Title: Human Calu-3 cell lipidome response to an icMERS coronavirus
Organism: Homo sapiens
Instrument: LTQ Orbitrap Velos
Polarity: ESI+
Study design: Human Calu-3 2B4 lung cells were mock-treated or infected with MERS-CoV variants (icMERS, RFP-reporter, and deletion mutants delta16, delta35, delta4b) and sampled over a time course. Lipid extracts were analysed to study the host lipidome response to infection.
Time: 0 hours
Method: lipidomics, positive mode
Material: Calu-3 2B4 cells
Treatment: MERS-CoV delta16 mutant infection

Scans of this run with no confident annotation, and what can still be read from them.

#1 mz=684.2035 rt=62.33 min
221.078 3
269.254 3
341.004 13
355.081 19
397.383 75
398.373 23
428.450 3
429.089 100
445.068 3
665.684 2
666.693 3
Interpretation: Reads as siloxane background ion. A better scan would help confirm this.

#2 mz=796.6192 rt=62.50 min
146.982 50 C2H5NaO4P+
164.009 3
184.074 55
264.269 2
591.572 46 C39H75O3+
613.555 25
633.582 3
655.565 4
736.538 2
737.547 100 C41H79NaO7P+ (C3H9N lost)
796.620 12 C44H88NNaO7P+ precursor
Interpretation: Best ion formula, uncertain: C44H88NNaO7P+.

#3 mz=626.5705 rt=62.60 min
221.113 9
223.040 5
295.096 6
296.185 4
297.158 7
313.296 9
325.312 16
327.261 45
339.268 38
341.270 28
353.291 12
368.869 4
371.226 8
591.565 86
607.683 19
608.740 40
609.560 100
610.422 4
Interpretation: Best ion formula, uncertain: C38H76NO5+.

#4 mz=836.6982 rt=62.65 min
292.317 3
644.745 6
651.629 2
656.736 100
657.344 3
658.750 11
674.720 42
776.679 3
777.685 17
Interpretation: Composition C50H94NO8+; not identified further. A better scan would help confirm this. Some main peaks are unassigned, so the spectrum may be mixed.

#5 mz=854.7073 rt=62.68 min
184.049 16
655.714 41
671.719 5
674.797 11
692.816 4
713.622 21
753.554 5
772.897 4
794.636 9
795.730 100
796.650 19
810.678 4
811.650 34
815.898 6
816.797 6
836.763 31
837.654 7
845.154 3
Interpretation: Best ion formula, uncertain: C50H96NO9+. Another ion of the same compound would help confirm this.

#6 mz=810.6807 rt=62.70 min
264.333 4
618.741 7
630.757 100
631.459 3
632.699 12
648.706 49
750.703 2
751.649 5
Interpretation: Best ion formula, uncertain: C48H92NO8+. A better scan would help confirm this. Some main peaks are unassigned, so the spectrum may be mixed.

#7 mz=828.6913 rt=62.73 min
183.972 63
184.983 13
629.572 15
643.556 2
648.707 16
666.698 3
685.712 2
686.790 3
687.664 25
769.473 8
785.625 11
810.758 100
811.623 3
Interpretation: Best ion formula, uncertain: C48H94NO9+. A better scan would help confirm this.

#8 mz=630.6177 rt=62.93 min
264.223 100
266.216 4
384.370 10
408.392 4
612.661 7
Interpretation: Best ion formula, uncertain: C42H80NO2+. A better scan would help confirm this. Some main peaks are unassigned, so the spectrum may be mixed.

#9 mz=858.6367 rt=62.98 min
385.246 19
474.374 100 C33H48NO+
717.640 2
840.656 12
Interpretation: A weak lead: PE 46:6, C51H90NO8P, [M+H-H2O]+.

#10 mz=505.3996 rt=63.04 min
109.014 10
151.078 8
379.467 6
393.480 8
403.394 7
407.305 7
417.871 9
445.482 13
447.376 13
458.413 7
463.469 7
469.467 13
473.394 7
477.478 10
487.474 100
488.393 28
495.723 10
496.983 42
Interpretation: Best ion formula, uncertain: C30H53N2O4+. A better scan would help confirm this.

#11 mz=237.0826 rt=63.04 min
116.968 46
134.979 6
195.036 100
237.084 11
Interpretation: Reads as calcium adduct ion (CaC8H21O3S+).

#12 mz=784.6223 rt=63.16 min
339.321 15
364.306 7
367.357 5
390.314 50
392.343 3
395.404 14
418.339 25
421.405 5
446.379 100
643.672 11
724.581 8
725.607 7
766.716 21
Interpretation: Best ion formula, uncertain: C45H87NO7P+. A better scan would help confirm this.

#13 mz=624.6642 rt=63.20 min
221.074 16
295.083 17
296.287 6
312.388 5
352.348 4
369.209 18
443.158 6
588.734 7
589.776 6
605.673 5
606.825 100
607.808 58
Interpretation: Composition C41H86NO2+; not identified further. A better scan would help confirm this.

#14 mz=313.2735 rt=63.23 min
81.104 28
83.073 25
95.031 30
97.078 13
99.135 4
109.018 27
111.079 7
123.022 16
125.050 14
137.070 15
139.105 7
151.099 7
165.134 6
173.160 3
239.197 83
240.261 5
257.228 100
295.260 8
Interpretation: Best ion formula, uncertain: C19H37O3+. A better scan would help confirm this.

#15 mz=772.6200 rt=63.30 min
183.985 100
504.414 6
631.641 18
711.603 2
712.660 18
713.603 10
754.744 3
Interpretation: Best ion formula, uncertain: C44H87NO7P+. A better scan would help confirm this. Some main peaks are unassigned, so the spectrum may be mixed.
